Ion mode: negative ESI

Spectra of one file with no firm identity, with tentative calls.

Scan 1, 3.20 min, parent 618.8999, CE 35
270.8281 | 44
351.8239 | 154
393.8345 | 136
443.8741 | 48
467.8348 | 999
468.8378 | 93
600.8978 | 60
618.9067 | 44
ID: Likely inorganic or metal-containing ion.

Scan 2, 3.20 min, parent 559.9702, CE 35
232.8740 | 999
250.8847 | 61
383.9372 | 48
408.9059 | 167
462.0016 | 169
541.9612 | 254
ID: Likely inorganic or metal-containing ion.

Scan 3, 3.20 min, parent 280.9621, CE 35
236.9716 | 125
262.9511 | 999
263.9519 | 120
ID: Likely inorganic or metal-containing ion.
